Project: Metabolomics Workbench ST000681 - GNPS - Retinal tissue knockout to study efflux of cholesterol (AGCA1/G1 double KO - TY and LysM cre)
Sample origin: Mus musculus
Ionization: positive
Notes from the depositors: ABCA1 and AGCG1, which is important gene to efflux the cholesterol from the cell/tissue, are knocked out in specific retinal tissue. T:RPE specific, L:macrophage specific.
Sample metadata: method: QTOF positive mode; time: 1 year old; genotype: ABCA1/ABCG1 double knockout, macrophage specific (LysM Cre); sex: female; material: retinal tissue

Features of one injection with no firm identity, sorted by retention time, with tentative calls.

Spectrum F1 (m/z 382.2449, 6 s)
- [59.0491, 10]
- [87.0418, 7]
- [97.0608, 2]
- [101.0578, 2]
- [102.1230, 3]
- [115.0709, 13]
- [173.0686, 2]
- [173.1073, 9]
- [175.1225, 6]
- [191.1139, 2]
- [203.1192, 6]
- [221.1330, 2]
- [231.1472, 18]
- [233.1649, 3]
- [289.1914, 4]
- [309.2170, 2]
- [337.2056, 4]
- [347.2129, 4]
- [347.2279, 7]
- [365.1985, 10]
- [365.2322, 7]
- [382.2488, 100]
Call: Small ions: 173.1073 C11H13N2+, 59.0491 C3H7O+. No formula scored well. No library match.

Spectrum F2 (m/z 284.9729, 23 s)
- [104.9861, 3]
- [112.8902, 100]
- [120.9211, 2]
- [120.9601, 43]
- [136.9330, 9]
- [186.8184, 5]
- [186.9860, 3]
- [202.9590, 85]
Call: Likely inorganic or metal-containing ion. Estimated probability 0.80.

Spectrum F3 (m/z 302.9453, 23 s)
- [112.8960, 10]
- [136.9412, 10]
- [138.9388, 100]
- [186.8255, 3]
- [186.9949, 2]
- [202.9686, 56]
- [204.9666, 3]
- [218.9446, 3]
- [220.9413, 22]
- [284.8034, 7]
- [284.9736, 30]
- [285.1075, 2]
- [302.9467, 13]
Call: Likely inorganic or metal-containing ion. Estimated probability 0.80.

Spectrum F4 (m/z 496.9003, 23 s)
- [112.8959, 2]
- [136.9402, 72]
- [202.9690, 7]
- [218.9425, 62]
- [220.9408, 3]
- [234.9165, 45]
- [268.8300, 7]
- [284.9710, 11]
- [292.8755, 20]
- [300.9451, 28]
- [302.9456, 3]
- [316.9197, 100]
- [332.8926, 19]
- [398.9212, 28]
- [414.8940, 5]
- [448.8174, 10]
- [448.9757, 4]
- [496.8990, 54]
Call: Likely inorganic or metal-containing ion. Estimated probability 0.80.

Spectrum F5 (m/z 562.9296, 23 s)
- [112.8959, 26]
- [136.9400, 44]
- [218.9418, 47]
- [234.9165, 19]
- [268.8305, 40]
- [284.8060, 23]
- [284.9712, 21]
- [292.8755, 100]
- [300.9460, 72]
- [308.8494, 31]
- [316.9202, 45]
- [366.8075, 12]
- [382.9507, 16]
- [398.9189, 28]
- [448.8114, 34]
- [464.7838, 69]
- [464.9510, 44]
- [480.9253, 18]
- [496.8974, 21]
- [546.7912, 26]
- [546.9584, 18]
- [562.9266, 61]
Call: Likely inorganic or metal-containing ion. Estimated probability 0.80.

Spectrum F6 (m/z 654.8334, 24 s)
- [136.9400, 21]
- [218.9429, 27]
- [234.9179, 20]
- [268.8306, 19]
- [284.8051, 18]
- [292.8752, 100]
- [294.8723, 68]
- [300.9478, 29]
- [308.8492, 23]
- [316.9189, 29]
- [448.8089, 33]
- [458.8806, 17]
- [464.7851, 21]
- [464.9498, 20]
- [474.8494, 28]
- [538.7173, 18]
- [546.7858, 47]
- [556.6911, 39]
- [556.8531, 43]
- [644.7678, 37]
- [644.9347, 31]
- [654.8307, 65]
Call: Likely inorganic or metal-containing ion. Estimated probability 0.80.

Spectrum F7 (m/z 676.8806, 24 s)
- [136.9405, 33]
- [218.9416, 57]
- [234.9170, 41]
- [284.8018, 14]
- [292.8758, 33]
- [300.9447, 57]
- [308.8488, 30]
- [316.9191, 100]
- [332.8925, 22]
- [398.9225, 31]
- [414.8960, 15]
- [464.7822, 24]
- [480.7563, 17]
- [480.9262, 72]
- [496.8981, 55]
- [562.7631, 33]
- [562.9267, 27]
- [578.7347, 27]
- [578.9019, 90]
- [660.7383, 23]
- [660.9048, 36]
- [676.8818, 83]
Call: Likely inorganic or metal-containing ion. Estimated probability 0.80.

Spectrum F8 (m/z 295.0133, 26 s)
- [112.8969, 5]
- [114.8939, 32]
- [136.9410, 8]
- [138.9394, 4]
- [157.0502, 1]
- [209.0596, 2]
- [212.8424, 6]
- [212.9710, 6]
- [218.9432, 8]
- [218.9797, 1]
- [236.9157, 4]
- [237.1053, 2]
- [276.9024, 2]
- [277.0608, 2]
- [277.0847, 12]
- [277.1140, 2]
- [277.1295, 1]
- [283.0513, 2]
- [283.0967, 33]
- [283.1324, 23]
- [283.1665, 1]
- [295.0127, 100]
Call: Likely inorganic or metal-containing ion. A better scan would help confirm this. Estimated probability 0.74.

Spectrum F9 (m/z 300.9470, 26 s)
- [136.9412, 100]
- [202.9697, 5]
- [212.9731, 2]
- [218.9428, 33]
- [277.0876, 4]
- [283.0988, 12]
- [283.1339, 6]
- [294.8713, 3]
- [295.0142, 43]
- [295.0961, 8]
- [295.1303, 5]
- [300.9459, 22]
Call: Likely inorganic or metal-containing ion. Estimated probability 0.80.

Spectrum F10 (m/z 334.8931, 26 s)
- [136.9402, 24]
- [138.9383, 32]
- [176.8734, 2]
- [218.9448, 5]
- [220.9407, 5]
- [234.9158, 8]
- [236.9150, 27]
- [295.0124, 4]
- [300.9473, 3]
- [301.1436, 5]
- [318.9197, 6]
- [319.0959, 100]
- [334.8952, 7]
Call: Likely inorganic or metal-containing ion. Estimated probability 0.80.

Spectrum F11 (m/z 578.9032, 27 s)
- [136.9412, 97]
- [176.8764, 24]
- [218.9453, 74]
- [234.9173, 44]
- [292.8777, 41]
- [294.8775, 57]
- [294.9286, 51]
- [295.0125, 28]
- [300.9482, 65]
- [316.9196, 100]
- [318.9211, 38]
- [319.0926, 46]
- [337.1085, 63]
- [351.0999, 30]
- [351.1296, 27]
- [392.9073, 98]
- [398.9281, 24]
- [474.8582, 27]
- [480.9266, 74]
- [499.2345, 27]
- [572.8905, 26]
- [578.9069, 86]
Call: Likely inorganic or metal-containing ion. A better scan would help confirm this. Estimated probability 0.77.

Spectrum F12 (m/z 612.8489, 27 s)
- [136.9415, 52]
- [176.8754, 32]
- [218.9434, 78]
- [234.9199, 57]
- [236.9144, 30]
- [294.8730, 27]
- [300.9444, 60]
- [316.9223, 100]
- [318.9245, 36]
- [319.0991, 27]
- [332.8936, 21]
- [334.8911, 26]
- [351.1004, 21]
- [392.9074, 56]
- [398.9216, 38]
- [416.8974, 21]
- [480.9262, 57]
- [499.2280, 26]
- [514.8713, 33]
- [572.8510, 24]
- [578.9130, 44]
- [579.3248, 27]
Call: Candidate ion formulas, none certain: C12H13BrCl2KN2O15+ (79% of fragment height). Top candidate: [M+K]+ of C12H13BrCl2N2O15. If C12H13BrCl2KN2O15+: fragments: 236.9144 C4H2BrN2O5+, 136.9415 CH3ClKO3+. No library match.

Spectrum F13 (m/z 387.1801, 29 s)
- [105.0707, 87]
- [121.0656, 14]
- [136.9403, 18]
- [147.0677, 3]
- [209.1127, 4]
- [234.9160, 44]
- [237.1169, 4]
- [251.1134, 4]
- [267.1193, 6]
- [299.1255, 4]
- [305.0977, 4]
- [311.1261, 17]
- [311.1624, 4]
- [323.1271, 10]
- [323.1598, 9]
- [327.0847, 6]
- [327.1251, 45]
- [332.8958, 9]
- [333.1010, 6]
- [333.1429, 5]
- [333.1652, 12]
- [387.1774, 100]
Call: Small ions: 121.0656 C8H9O+, 105.0707 C8H9+. No formula scored well. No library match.

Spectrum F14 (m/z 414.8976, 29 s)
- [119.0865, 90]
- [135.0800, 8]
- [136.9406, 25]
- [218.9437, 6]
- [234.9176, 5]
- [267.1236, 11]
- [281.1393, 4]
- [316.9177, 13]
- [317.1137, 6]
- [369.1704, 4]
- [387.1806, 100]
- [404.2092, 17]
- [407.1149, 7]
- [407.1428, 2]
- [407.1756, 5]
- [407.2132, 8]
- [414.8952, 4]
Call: Likely inorganic or metal-containing ion. A better scan would help confirm this. Estimated probability 0.72.

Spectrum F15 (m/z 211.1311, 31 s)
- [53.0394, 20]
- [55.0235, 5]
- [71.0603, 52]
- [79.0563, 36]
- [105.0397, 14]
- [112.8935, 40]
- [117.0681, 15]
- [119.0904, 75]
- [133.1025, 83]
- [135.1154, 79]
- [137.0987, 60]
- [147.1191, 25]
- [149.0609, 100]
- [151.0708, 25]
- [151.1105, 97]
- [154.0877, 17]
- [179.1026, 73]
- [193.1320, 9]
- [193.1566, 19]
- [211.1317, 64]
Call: Precursor loses C2H4O2 to 151.1105. Small ions: 154.0877 C8H12NO2+. No formula scored well. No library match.

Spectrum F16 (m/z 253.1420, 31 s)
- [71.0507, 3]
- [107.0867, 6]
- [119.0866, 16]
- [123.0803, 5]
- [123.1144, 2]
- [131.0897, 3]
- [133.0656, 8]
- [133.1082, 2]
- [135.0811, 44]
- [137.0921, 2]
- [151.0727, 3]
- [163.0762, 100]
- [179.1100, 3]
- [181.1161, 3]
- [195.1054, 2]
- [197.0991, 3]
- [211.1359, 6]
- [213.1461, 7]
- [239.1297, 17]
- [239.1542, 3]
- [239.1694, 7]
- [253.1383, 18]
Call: Tentative composition C14H21O4+. Estimated probability 0.77.
Annotated peaks: 239.1297: C13H19O4+ (loss of CH2); 163.0762: C10H11O2+ (loss of C4H10O2); 135.0811: C9H11O+ (loss of C5H10O3); 133.0656: C9H9O+ (loss of C5H12O3); 123.0803: C8H11O+ (loss of C6H10O3); 119.0866: C9H11+ (loss of C5H10O4); 107.0867: C8H11+ (loss of C6H10O4)

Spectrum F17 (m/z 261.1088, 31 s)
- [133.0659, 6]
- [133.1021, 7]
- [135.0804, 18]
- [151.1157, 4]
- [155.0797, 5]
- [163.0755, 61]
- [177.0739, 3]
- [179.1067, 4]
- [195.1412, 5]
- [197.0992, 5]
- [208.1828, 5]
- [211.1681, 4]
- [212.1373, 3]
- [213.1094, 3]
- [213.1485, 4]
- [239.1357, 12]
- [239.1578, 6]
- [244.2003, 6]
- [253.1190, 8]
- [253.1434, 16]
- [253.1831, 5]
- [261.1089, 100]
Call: Tentative composition C13H18NaO4+. Estimated probability 0.59.
Structure candidates for C13H18O4 [M+Na]+, most likely first: CC12CCC(=O)C(CCC(=O)O)C1CCC2=O 14%; Penicilliode A, CC(=O)OC(C)C(C)c1cc(O)cc(O)c1C 13%; 2-(2-hydroxypropoxy)propyl benzoate, CC(O)COC(C)COC(=O)c1ccccc1 5%; something else 68%
Annotated peaks: 261.1089: precursor; 179.1067: C11H15O2+ (loss of C2H3NaO2); 163.0755: C10H11O2+ (loss of C3H7NaO2); 135.0804: C9H11O+ (loss of C4H7NaO3); 133.1021: C10H13+ (loss of C3H5NaO4); 133.0659: C9H9O+ (loss of C4H9NaO3)

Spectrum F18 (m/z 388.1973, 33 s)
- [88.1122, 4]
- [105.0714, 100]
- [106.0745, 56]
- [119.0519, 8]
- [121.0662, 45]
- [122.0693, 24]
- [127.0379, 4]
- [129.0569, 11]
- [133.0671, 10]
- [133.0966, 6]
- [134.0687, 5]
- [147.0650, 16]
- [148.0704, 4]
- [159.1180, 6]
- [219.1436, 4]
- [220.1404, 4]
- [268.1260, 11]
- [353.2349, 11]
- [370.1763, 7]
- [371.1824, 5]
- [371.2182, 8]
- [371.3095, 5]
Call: Small ions: 159.1180 C12H15+, 133.0966 C5H13N2O2+, 121.0662 C8H9O+. No formula scored well. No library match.

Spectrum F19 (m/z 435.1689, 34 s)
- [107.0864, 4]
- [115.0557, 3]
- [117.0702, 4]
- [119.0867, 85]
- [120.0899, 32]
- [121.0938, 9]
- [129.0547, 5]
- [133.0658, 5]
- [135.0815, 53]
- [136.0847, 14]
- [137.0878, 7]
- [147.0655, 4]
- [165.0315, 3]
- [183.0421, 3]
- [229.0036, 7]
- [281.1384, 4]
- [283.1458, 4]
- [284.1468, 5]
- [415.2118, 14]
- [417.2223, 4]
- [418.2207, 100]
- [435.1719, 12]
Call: Small ions: 135.0815 C9H11O+, 119.0867 C9H11+. No formula scored well. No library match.

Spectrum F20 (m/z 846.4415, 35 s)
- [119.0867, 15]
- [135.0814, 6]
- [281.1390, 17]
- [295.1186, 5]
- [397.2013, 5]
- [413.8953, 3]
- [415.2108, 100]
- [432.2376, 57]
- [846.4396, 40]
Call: Small ions: 135.0814 C9H11O+, 119.0867 C9H11+. No formula scored well. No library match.

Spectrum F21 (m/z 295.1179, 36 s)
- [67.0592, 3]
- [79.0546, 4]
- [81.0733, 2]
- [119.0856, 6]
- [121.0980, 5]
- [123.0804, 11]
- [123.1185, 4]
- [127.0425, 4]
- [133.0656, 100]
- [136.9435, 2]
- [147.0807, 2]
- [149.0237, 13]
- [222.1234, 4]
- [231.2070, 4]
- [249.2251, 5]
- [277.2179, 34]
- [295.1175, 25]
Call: Precursor loses C6H10O5 to 133.0656. Small ions: 119.0856 C9H11+. No formula scored well. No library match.

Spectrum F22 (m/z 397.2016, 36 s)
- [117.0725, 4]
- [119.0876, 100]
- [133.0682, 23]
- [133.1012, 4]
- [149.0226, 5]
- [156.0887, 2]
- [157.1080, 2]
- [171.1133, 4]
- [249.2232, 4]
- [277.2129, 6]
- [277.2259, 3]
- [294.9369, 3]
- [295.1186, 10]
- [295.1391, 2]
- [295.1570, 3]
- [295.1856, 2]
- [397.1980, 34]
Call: The ion is C24H29O5+. A better scan would help confirm this. Some main peaks are unassigned, so the spectrum may be mixed.
